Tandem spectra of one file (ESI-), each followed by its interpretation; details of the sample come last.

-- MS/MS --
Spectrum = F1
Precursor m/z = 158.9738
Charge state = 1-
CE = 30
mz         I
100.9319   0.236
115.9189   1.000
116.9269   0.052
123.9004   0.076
Reads as inorganic or metal-containing ion. Observed at 1.3 min.

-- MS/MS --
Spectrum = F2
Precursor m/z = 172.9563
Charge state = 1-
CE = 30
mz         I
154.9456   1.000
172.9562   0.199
Best ion formula, uncertain: C7H3Cl2O-. May be an in-source fragment. Observed at 1.3 min.

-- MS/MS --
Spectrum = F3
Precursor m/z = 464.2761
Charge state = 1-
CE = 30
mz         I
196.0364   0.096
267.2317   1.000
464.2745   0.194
Ranked ion formulas (unconfirmed): C24H38N3O6- (82% of fragment height). Observed at 1.3 min.

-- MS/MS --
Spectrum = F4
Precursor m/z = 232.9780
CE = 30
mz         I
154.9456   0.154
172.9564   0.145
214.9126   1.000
Reads as inorganic or metal-containing ion. The spectrum may be mixed. Observed at 1.3 min.

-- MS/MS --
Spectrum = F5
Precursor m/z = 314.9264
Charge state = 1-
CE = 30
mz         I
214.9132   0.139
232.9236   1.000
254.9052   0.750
Reads as inorganic or metal-containing ion. Observed at 1.3 min.

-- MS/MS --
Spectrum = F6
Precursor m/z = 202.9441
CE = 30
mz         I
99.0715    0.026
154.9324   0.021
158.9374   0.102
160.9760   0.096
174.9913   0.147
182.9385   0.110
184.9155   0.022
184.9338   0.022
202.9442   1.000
Reads as inorganic or metal-containing ion. Observed at 1.3 min.

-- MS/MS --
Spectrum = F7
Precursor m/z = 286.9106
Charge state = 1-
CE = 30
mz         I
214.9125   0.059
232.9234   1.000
Reads as metal adduct ion. Observed at 1.3 min.

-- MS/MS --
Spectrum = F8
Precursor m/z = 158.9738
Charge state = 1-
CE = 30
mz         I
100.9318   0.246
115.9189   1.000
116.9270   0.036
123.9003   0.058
Reads as inorganic or metal-containing ion. Observed at 1.3 min.

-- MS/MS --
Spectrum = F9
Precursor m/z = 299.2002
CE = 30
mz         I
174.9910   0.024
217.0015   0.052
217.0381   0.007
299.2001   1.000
Composition C18H28NaO2-; not identified further. Another ion of the same compound would help confirm this. Observed at 1.3 min.

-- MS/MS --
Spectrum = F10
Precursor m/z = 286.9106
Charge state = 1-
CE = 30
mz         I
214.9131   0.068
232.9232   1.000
Reads as metal adduct ion. Observed at 1.4 min.

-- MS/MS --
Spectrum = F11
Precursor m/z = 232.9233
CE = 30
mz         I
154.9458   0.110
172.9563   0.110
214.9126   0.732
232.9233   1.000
Reads as inorganic or metal-containing ion. This scan alone may not settle the call. Observed at 1.4 min.

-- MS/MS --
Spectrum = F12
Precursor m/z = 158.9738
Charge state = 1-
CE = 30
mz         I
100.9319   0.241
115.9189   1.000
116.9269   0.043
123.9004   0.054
Reads as inorganic or metal-containing ion. Observed at 1.4 min.

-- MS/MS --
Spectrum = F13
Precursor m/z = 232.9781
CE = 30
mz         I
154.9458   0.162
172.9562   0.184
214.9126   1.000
Reads as inorganic or metal-containing ion. The spectrum may be mixed. Observed at 1.4 min.

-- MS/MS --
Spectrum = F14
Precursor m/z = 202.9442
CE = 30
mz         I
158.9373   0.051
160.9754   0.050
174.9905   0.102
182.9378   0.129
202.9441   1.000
Reads as inorganic or metal-containing ion. Observed at 1.4 min.

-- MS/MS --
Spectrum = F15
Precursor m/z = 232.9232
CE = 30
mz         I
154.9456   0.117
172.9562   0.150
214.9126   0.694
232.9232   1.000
Reads as inorganic or metal-containing ion. This scan alone may not settle the call. Observed at 1.4 min.

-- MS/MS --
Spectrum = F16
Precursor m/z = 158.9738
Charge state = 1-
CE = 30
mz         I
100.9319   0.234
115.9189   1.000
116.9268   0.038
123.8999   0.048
Reads as inorganic or metal-containing ion. Observed at 1.4 min.

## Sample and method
Sample origin: Homo sapiens
Instrument: Thermo Q Exactive Plus Orbitrap
Study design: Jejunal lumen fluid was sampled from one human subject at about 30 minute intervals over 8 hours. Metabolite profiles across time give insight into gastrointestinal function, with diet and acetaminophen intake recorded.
Material: jejunum lumen supernatant
Method: CSH, negative mode
Time: time point 19
This injection: factor: Time point 19
Study: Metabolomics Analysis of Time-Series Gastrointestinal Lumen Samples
